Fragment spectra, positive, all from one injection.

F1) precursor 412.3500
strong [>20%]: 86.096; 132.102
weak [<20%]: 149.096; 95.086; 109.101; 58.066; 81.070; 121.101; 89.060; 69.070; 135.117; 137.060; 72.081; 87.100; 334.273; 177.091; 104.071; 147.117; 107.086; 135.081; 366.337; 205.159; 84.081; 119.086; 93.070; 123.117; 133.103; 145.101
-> By mass alone: 147.117 C11H15+, 135.117 C10H15+, 109.101 C8H13+, 107.086 C8H11+, 104.071 C4H10NO2+, 95.086 C7H11+, 89.060 C4H9O2+, 86.096 C5H12N+, 84.081 C5H10N+, 81.070 C6H9+, 72.081 C4H10N+, 69.070 C5H9+, 58.066 C3H8N+. It comes off at 321 s.

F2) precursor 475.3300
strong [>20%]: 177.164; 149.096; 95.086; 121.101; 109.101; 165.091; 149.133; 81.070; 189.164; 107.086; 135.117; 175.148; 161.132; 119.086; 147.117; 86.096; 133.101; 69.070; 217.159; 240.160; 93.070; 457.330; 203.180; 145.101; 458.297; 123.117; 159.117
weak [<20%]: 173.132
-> By mass alone: 161.132 C12H17+, 149.133 C11H17+, 147.117 C11H15+, 145.101 C11H13+, 135.117 C10H15+, 133.101 C10H13+, 123.117 C9H15+, 119.086 C9H11+, 109.101 C8H13+, 107.086 C8H11+, 95.086 C7H11+, 93.070 C7H9+, 86.096 C5H12N+, 81.070 C6H9+, 69.070 C5H9+. It comes off at 315 s.

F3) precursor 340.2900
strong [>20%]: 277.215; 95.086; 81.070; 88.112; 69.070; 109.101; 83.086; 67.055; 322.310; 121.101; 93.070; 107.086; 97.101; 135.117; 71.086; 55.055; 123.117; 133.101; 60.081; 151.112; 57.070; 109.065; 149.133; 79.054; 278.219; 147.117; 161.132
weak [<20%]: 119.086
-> By mass alone: 135.117 C10H15+, 133.101 C10H13+, 123.117 C9H15+, 119.086 C9H11+, 109.101 C8H13+, 107.086 C8H11+, 97.101 C7H13+, 95.086 C7H11+, 93.070 C7H9+, 88.112 C5H14N+, 83.086 C6H11+, 81.070 C6H9+, 79.054 C6H7+, 71.086 C5H11+, 69.070 C5H9+, 67.055 C5H7+, 60.081 C3H10N+, 57.070 C4H9+, 55.055 C4H7+. It comes off at 321 s.

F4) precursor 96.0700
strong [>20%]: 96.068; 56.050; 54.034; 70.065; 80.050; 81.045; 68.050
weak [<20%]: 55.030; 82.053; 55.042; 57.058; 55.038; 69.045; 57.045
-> By mass alone: 81.045 C4H5N2+, 80.050 C5H6N+, 69.045 C3H5N2+, 68.050 C4H6N+, 56.050 C3H6N+, 55.030 C2H3N2+, 54.034 C3H4N+. It comes off at 376 s.

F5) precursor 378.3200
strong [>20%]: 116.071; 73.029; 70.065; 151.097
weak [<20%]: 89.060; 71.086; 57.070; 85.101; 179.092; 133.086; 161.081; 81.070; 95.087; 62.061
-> Best ion formula, uncertain: C20H44NO5+. Confidence 0.76. It comes off at 346 s.
Peak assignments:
179.092 C7H15O5+
161.081 C7H13O4+
151.097 C6H15O4+
85.101 C6H13+
81.070 C6H9+
73.029 C3H5O2+
71.086 C5H11+
57.070 C4H9+

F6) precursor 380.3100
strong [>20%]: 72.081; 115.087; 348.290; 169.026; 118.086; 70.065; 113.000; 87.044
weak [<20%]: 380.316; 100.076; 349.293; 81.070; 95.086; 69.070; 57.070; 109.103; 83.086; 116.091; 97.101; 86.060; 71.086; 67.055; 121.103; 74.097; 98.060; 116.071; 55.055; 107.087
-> By mass alone: 118.086 C5H12NO2+, 115.087 C5H11N2O+, 109.103 C8H13+, 97.101 C7H13+, 95.086 C7H11+, 87.044 C4H7O2+, 86.060 C4H8NO+, 83.086 C6H11+, 81.070 C6H9+, 74.097 C4H12N+, 72.081 C4H10N+, 71.086 C5H11+, 70.065 C4H8N+, 69.070 C5H9+, 67.055 C5H7+, 57.070 C4H9+. It comes off at 340 s.

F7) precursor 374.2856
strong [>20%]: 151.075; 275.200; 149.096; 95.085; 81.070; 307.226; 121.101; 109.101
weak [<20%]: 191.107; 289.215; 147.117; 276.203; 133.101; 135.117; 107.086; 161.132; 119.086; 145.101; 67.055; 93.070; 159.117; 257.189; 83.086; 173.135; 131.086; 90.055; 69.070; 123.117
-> By mass alone: 161.132 C12H17+, 147.117 C11H15+, 145.101 C11H13+, 135.117 C10H15+, 133.101 C10H13+, 131.086 C10H11+, 123.117 C9H15+, 119.086 C9H11+, 109.101 C8H13+, 107.086 C8H11+, 95.085 C7H11+, 93.070 C7H9+, 90.055 C3H8NO2+, 83.086 C6H11+, 81.070 C6H9+, 69.070 C5H9+, 67.055 C5H7+. It comes off at 317 s.

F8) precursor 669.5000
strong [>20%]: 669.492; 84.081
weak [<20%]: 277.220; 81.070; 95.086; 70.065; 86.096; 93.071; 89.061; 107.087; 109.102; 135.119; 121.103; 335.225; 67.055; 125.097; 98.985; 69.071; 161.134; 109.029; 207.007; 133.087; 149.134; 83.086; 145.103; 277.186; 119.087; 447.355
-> By mass alone: 149.134 C11H17+, 125.097 C8H13O+, 119.087 C9H11+, 109.102 C8H13+, 107.087 C8H11+, 95.086 C7H11+, 93.071 C7H9+, 89.061 C4H9O2+, 86.096 C5H12N+, 84.081 C5H10N+, 83.086 C6H11+, 81.070 C6H9+, 70.065 C4H8N+, 69.071 C5H9+, 67.055 C5H7+. It comes off at 300 s.

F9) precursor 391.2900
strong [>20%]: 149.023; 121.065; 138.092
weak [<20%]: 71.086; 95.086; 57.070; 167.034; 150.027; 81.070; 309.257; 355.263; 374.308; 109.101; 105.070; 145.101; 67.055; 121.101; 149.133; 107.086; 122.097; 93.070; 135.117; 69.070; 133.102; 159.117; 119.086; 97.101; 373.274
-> By mass alone: 145.101 C11H13+, 109.101 C8H13+, 105.070 C8H9+, 95.086 C7H11+, 81.070 C6H9+, 71.086 C5H11+, 57.070 C4H9+. It comes off at 307 s.

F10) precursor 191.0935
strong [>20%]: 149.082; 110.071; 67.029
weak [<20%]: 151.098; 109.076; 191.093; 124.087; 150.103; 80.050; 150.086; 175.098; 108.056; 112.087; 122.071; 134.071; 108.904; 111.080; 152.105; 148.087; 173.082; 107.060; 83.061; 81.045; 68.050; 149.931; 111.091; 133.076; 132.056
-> C9H11N4O+; most likely C9H10N4O as [M+H]+. No structure assigned. Confidence 0.90. It comes off at 433 s.
Peak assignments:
191.093 C9H11N4O+ (precursor)
173.082 C9H9N4+
149.082 C7H9N4+
148.087 C8H10N3+
134.071 C7H8N3+
133.076 C8H9N2+
132.056 C7H6N3+
124.087 C6H10N3+
122.071 C6H8N3+
110.071 C5H8N3+
109.076 C6H9N2+
108.056 C5H6N3+
107.060 C6H7N2+
83.061 C4H7N2+
81.045 C4H5N2+
80.050 C5H6N+
68.050 C4H6N+
67.029 C3H3N2+

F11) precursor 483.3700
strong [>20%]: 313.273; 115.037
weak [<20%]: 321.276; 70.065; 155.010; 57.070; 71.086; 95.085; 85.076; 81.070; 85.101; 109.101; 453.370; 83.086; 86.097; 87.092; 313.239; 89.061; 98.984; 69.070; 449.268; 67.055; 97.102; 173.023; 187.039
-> By mass alone: 109.101 C8H13+, 95.085 C7H11+, 87.092 C4H11N2+, 86.097 C5H12N+, 85.101 C6H13+, 85.076 C4H9N2+, 83.086 C6H11+, 81.070 C6H9+, 71.086 C5H11+, 70.065 C4H8N+, 57.070 C4H9+. It comes off at 344 s.

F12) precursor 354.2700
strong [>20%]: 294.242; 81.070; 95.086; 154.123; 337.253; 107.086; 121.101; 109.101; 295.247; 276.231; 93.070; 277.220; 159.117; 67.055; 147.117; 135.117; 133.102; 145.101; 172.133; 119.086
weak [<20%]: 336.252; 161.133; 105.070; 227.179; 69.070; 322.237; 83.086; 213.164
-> By mass alone: 161.133 C12H17+, 147.117 C11H15+, 145.101 C11H13+, 135.117 C10H15+, 133.102 C10H13+, 119.086 C9H11+, 109.101 C8H13+, 107.086 C8H11+, 105.070 C8H9+, 95.086 C7H11+, 93.070 C7H9+, 83.086 C6H11+, 81.070 C6H9+, 69.070 C5H9+, 67.055 C5H7+. It comes off at 296 s.

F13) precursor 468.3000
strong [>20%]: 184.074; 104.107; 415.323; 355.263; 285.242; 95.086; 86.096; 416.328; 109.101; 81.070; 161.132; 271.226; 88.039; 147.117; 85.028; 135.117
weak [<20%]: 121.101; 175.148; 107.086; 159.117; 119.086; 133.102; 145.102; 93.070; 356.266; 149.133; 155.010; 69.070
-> By mass alone: 161.132 C12H17+, 159.117 C12H15+, 149.133 C11H17+, 147.117 C11H15+, 145.102 C11H13+, 135.117 C10H15+, 133.102 C10H13+, 119.086 C9H11+, 109.101 C8H13+, 107.086 C8H11+, 104.107 C5H14NO+, 95.086 C7H11+, 93.070 C7H9+, 88.039 C3H6NO2+, 86.096 C5H12N+, 85.028 C4H5O2+, 81.070 C6H9+, 69.070 C5H9+. It comes off at 296 s.

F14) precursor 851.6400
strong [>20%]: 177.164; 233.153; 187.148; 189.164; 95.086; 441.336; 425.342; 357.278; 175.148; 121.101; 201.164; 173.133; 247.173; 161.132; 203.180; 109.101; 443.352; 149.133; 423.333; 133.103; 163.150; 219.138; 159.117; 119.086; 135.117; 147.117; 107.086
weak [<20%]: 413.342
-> By mass alone: 173.133 C13H17+, 161.132 C12H17+, 159.117 C12H15+, 149.133 C11H17+, 147.117 C11H15+, 135.117 C10H15+, 119.086 C9H11+, 109.101 C8H13+, 107.086 C8H11+, 95.086 C7H11+. It comes off at 303 s.

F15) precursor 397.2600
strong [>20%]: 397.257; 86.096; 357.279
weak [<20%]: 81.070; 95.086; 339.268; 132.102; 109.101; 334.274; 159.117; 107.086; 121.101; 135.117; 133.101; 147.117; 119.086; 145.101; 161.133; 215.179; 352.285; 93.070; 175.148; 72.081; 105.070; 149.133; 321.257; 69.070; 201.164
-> By mass alone: 161.133 C12H17+, 159.117 C12H15+, 149.133 C11H17+, 147.117 C11H15+, 145.101 C11H13+, 135.117 C10H15+, 133.101 C10H13+, 119.086 C9H11+, 109.101 C8H13+, 107.086 C8H11+, 105.070 C8H9+, 95.086 C7H11+, 93.070 C7H9+, 86.096 C5H12N+, 81.070 C6H9+, 72.081 C4H10N+, 69.070 C5H9+. It comes off at 302 s.

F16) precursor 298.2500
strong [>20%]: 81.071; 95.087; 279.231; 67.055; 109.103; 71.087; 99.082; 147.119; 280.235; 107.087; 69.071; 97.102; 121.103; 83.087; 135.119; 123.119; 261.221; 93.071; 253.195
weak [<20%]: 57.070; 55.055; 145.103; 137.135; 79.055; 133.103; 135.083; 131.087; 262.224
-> By mass alone: 109.103 C8H13+, 107.087 C8H11+, 99.082 C6H11O+, 97.102 C7H13+, 95.087 C7H11+, 93.071 C7H9+, 83.087 C6H11+, 81.071 C6H9+, 79.055 C6H7+, 71.087 C5H11+, 69.071 C5H9+, 67.055 C5H7+, 57.070 C4H9+, 55.055 C4H7+. It comes off at 295 s.

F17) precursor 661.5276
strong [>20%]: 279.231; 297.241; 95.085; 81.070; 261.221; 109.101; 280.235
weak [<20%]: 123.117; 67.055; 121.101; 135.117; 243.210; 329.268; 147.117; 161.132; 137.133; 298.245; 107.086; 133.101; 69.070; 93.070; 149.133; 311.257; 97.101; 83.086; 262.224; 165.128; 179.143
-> Candidate ion formulas, none certain: C37H73O9+, score 0.18. By mass alone: 161.132 C12H17+, 149.133 C11H17+, 147.117 C11H15+, 137.133 C10H17+, 135.117 C10H15+, 133.101 C10H13+, 123.117 C9H15+, 109.101 C8H13+, 107.086 C8H11+, 97.101 C7H13+, 95.085 C7H11+, 93.070 C7H9+, 83.086 C6H11+, 81.070 C6H9+, 69.070 C5H9+, 67.055 C5H7+. It comes off at 315 s.

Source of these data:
Organism or sample type: Mus musculus
Mass spectrometer: Q Exactive
Genotype: Ldlr knockout
Material: feces
Method: RPLC positive mode Q Exactive
Health: healthy
Medium: high-fat diet
Treatment: air (control)
Time: age 10 weeks
Study: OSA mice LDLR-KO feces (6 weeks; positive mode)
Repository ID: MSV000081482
